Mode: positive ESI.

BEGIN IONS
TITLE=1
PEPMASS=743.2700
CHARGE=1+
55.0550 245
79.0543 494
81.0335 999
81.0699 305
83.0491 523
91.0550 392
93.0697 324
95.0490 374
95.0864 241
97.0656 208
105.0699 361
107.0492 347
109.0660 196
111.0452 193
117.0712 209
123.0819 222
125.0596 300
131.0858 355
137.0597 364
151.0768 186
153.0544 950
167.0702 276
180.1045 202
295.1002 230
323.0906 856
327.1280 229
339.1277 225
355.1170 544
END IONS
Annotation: Ion formula probably C41H43O13+. This ion alone may not settle the call. Retention 207 s.
Assigned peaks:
  55.0550: C4H7+
  79.0543: C6H7+
  81.0335: C5H5O+
  81.0699: C6H9+
  83.0491: C5H7O+
  91.0550: C7H7+
  93.0697: C7H9+
  95.0490: C6H7O+
  95.0864: C7H11+
  97.0656: C6H9O+
  105.0699: C8H9+
  107.0492: C7H7O+
  125.0596: C7H9O2+
  131.0858: C10H11+
  137.0597: C8H9O2+
  153.0544: C8H9O3+
  167.0702: C9H11O3+
  295.1002: C11H19O9+
  323.0906: C19H15O5+
  327.1280: C12H23O10+
  339.1277: C13H23O10+
  355.1170: C20H19O6+

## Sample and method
Source: Homo sapiens
Acquired on: Q Exactive
Preparation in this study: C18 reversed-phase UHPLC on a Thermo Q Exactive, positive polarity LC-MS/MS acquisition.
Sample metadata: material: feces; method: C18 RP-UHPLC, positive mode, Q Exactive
Title: ONR HumanStudy
Repository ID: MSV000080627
